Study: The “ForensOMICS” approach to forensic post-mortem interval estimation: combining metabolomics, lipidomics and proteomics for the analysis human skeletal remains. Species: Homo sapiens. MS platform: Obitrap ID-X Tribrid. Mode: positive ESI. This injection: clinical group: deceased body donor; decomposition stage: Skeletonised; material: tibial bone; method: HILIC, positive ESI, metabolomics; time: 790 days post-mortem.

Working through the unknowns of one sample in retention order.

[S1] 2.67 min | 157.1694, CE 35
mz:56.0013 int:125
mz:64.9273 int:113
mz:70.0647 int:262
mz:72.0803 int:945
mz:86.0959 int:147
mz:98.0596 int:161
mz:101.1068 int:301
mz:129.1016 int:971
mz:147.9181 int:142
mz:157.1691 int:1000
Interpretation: Best ion formula, uncertain: C9H21N2+. The spectrum may be mixed.
Peaks:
  70.0647 C4H8N+
  72.0803 C4H10N+
  86.0959 C5H12N+
  101.1068 C5H13N2+
  157.1691 C9H21N2+ (precursor)

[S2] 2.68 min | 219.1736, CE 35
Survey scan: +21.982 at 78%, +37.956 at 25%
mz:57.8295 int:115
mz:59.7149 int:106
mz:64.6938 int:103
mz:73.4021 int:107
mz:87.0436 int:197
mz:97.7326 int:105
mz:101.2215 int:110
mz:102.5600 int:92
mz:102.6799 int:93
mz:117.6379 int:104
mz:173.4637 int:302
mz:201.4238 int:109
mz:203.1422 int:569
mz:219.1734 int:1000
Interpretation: Ion formula C15H23O+; adduct and structure open. This scan alone may not settle the call.

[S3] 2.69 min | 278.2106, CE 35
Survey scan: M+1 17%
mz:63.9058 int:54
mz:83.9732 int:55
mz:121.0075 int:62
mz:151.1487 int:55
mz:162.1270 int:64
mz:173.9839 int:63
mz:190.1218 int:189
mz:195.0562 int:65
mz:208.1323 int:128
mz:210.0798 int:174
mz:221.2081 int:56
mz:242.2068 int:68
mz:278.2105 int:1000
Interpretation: Best ion formula, uncertain: C17H28NO2+.

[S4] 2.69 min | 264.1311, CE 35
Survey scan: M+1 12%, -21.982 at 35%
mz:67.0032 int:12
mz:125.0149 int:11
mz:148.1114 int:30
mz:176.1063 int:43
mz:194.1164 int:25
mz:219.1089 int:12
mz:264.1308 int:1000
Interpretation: Ion C11H19N3NaO3+, likely [M+Na]+ of C11H19N3O3; structure open. Class: Carboxylic acids and derivatives. This ion alone may not settle the call.
Peaks:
  148.1114 C10H14N+
  176.1063 C11H14NO+
  194.1164 C11H16NO2+
  219.1089 C10H16N2NaO2+
  264.1308 C11H19N3NaO3+ (precursor)

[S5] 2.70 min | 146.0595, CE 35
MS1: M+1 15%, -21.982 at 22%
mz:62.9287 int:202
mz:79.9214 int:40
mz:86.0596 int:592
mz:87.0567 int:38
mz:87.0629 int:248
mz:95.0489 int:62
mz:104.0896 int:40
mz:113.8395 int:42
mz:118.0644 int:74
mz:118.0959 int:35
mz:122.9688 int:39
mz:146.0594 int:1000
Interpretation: Ion formula C9H8NO+; adduct and structure open.

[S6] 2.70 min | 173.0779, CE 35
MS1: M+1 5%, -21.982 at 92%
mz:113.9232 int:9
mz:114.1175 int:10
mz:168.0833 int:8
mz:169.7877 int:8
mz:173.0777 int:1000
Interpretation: Ion formula C6H14NaO4+; adduct and structure open. This ion alone may not settle the call.

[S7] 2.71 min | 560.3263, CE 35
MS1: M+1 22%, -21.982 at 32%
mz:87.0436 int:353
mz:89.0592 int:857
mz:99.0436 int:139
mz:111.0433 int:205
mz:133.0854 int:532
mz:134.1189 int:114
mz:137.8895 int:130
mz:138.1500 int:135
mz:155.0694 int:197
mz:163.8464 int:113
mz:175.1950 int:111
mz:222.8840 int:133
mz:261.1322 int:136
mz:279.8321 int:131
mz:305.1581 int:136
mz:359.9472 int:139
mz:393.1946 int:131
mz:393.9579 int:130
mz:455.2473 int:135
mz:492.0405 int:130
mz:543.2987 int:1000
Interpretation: Ion C24H50NO13+, likely [M+NH4]+ of C24H46O13; structure open.
Peaks:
  87.0436 C4H7O2+
  89.0592 C4H9O2+
  99.0436 C5H7O2+
  111.0433 C6H7O2+
  133.0854 C6H13O3+
  155.0694 C8H11O3+
  261.1322 C12H21O6+
  305.1581 C14H25O7+
  455.2473 C20H39O11+
  543.2987 C24H47O13+

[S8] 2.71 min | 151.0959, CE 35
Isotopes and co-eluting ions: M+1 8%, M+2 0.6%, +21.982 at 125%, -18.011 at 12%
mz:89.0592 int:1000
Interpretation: Ion C6H15O4+, likely [M+H]+ of C6H14O4; structure open.
Peaks:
  89.0592 C4H9O2+
Structure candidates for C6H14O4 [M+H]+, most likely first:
  Triethylene glycol, OCCOCCOCCO (0.41)
  not listed (0.59)

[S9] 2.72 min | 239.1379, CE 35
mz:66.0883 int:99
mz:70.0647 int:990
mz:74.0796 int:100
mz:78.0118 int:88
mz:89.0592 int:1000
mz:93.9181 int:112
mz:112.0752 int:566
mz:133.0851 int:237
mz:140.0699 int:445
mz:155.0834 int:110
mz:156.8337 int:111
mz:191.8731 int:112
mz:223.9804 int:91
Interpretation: Ion C12H19N2O3+, likely [M+H]+ of C12H18N2O3; structure open. The spectrum may be mixed.
Peaks:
  70.0647 C4H8N+
  112.0752 C6H10NO+
  140.0699 C7H10NO2+
Structure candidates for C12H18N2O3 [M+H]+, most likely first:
  CC(=O)N1CCCC1C(=O)N1CCCC1C=O (0.46)
  not listed (0.54)

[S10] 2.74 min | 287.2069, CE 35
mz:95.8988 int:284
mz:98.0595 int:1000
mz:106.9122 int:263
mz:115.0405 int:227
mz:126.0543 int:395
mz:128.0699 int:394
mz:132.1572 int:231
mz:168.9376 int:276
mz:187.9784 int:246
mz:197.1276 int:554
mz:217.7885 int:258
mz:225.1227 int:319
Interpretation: Tentative formulas, best first: C13H27N4O3+ (42% of fragment height).

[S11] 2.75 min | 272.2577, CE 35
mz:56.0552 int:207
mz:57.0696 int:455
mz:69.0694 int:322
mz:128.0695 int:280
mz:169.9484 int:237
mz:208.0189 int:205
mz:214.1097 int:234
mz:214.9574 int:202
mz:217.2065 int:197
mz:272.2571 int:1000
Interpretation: Best ion formula, uncertain: C16H34NO2+.

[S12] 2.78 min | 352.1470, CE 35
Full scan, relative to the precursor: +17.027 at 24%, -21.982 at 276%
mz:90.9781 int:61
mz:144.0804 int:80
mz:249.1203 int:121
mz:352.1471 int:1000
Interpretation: Ion C14H23N3NaO6+, likely [M+Na]+ of C14H23N3O6; structure open. This ion alone may not settle the call.
Peaks:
  90.9781 C3NaO2+
  144.0804 C10H10N+
  249.1203 C11H18N2NaO3+
  352.1471 C14H23N3NaO6+ (precursor)

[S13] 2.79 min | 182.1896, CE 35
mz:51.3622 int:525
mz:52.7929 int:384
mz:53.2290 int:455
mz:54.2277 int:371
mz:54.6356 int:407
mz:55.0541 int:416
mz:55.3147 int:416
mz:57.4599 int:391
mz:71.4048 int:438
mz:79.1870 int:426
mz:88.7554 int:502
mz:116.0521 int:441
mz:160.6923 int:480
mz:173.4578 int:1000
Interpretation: Ion formula C12H24N+; adduct and structure open. This scan alone may not settle the call. Much of the strong signal is not assigned to this ion.

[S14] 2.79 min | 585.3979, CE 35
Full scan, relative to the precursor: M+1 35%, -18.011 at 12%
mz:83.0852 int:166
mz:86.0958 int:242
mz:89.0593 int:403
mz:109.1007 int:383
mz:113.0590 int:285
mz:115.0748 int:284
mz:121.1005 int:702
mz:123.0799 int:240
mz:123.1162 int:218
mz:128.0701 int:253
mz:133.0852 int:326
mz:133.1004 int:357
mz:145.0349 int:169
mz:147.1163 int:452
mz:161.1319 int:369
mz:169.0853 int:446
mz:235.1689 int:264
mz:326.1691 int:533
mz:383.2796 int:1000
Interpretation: Unknown.

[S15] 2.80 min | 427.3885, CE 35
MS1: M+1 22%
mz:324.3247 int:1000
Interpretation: [M+H]+ of C25H50N2O3; a weak lead is carboxymethyl-dimethyl-[3-(octadecanoylamino)propyl]azanium, CCCCCCCCCCCCCCCCCC(=O)NCCC[N+](C)(C)CC(=O)[O-] or something close to it. Class: Carboxylic acids and derivatives.
Peaks:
  324.3247 C21H42NO+
Structure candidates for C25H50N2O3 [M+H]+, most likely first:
  carboxymethyl-dimethyl-[3-(octadecanoylamino)propyl]azanium, CCCCCCCCCCCCCCCCCC(=O)NCCC[N+](C)(C)CC(=O)[O-] (0.53)
  CC(C)CCCCCCCCCCCCCCC(=O)NCCC[N+](C)(C)CC(=O)[O-] (0.03)
  not listed (0.44)

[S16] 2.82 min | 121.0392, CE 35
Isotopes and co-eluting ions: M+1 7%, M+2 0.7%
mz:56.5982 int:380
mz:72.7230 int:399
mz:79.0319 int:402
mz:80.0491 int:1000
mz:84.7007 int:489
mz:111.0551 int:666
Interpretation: Best ion formula, uncertain: C6H5N2O+. This scan alone may not settle the call. Much of the strong signal is not assigned to this ion.

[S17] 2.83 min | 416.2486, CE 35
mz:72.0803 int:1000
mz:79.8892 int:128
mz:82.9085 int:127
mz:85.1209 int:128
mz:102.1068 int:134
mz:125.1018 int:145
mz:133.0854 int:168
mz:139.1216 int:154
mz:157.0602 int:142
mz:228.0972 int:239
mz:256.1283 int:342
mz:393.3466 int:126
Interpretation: Unknown. The spectrum may be mixed.

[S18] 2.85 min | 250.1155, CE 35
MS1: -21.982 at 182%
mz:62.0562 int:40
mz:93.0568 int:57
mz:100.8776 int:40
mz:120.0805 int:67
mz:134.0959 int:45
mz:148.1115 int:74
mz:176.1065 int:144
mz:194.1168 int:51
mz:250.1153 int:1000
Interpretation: Ion formula C10H17N3NaO3+; adduct and structure open. This ion alone may not settle the call.

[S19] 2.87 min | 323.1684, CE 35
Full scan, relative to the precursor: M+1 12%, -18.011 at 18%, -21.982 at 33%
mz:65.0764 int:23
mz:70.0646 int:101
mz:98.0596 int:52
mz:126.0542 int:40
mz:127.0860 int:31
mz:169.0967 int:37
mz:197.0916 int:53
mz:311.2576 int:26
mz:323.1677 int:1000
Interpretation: Unassigned.

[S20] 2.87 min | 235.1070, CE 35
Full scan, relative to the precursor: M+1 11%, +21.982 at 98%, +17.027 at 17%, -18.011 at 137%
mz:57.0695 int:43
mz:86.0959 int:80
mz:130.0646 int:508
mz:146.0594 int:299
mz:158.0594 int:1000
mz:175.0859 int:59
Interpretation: Tentatively Bacilsubteramide A, CC(=O)NCCC1(O)C(=O)Nc2ccccc21 (C12H14N2O3, [M+H]+). Class: Indoles and derivatives.
Peaks:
  57.0695 C4H9+
  130.0646 C9H8N+
  146.0594 C9H8NO+
  158.0594 C10H8NO+
  175.0859 C10H11N2O+
Structure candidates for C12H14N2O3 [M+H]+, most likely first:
  Bacilsubteramide A, CC(=O)NCCC1(O)C(=O)Nc2ccccc21 (0.66)
  not listed (0.34)

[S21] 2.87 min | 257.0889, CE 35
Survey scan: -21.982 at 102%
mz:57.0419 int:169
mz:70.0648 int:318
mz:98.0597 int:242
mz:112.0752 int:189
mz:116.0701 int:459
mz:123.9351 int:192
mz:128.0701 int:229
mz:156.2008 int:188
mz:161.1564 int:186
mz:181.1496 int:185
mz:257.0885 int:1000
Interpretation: Tentatively Bacilsubteramide A, CC(=O)NCCC1(O)C(=O)Nc2ccccc21 (C12H14N2O3, [M+Na]+). This ion alone may not settle the call.
Peaks:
  70.0648 C4H8N+
  98.0597 C5H8NO+
  112.0752 C6H10NO+
  116.0701 C5H10NO2+
  128.0701 C6H10NO2+
  257.0885 C12H14N2NaO3+ (precursor)

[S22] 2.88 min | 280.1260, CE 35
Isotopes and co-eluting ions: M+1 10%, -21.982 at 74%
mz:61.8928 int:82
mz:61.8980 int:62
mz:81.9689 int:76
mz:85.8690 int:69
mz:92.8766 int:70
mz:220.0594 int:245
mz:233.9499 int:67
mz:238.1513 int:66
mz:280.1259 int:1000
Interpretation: Best ion formula, uncertain: C11H19N3NaO4+. This ion alone may not settle the call.
